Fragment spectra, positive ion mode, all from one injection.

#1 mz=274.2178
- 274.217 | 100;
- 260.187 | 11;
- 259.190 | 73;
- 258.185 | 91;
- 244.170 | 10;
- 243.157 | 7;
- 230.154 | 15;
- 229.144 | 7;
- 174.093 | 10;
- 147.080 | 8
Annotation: C18H28NO+; most likely C18H27NO as [M+H]+. No structure assigned. Retention time: 7.1 min.
Structure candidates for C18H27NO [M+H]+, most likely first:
  5,7-ditert-butyl-2-propan-2-yl-1,3-benzoxazole, CC(C)c1nc2cc(C(C)(C)C)cc(C(C)(C)C)c2o1: 0.28
  CC(C)(C)c1cc(C2=NCCC2)cc(C(C)(C)C)c1O (in silico): 0.13
  4,7-ditert-butyl-5-propan-2-ylfuro[2,3-c]pyridine, CC(C)c1nc(C(C)(C)C)c2occc2c1C(C)(C)C: 0.03
  something else: 0.56
Fragment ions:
  m/z 147.080 C10H11O+
  m/z 230.154 C15H20NO+
  m/z 244.170 C16H22NO+
  m/z 258.185 C17H24NO+
  m/z 274.217 C18H28NO+ (precursor)

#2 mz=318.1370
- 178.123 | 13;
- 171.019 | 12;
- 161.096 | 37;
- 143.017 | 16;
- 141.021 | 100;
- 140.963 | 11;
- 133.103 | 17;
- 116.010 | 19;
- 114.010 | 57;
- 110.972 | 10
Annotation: Tentative composition C17H21ClN3O+. Retention time: 7.3 min.
Structure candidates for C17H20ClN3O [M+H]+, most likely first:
  Cc1cc(N2Nc3ccc(Cl)cc3N2)c(O)c(C(C)(C)C)c1: 0.19
  Cc1cc(N=Nc2ccc(Cl)cc2N)c(O)c(C(C)(C)C)c1 (in silico): 0.06
  CC(C)c1ccc(CC(=O)NC(C)c2cnc(Cl)cn2)cc1: 0.04
  Cc1cc(N=Nc2cc(Cl)ccc2N)c(O)c(C(C)(C)C)c1: 0.03
  something else: 0.68
Fragment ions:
  m/z 141.021 C6H6ClN2+
  m/z 161.096 C11H13O+
  m/z 178.123 C11H16NO+

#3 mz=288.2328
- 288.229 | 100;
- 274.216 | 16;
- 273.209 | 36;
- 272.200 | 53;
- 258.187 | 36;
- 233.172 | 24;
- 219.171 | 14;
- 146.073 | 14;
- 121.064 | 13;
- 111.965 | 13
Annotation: Tentative composition C19H30NO+. Retention time: 7.3 min.

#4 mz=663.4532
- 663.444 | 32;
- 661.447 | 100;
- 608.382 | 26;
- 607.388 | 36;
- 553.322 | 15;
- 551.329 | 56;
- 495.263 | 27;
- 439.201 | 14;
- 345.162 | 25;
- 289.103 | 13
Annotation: Tentative composition C42H64O4P+. Retention time: 7.3 min.

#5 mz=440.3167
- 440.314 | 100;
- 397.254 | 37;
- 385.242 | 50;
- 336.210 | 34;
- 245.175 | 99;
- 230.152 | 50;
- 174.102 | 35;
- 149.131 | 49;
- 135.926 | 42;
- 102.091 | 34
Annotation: Tentative composition C28H42NO3+. Some main peaks are unassigned, so the spectrum may be mixed. Retention time: 7.3 min.

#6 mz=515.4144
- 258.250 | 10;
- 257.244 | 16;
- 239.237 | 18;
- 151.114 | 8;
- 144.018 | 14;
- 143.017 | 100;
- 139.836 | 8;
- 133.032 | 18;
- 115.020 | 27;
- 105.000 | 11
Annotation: Tentative composition C30H59O4S+. Retention time: 7.4 min.
Fragment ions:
  m/z 105.000 C3H5O2S+
  m/z 115.020 C5H7OS+
  m/z 133.032 C5H9O2S+
  m/z 143.017 C6H7O2S+
  m/z 239.237 C16H31O+
  m/z 257.244 C16H33O2+

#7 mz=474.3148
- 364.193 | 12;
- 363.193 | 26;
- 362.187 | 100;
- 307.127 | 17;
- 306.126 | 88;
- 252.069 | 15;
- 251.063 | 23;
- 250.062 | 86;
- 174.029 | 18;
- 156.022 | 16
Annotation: C28H45NO3P+; most likely C28H44NO3P as [M+H]+. No structure assigned. Retention time: 7.4 min.
Structure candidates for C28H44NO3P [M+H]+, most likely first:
  CC(C)(C)c1ccc(OP(N)(=O)Oc2ccc(C(C)(C)C)cc2C(C)(C)C)c(C(C)(C)C)c1 (in silico): 0.15
  something else: 0.85
Fragment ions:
  m/z 174.029 C6H9NO3P+
  m/z 306.126 C16H21NO3P+
  m/z 362.187 C20H29NO3P+

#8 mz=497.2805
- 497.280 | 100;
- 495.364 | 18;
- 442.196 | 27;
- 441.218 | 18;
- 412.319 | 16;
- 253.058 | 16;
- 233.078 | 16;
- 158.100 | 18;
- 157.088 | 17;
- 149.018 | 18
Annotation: Tentative composition C28H43NaO4P+. This ion alone may not settle the call. Some main peaks are unassigned, so the spectrum may be mixed. Retention time: 7.5 min.

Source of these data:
Mass spectrometer: maXis
Study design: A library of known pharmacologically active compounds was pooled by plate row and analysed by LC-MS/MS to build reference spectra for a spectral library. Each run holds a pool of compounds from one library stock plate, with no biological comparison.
Run details: run type: standard; extract: methanol; dose: 10 µM
Study: NIH Pharmacologically Active Library
Accession: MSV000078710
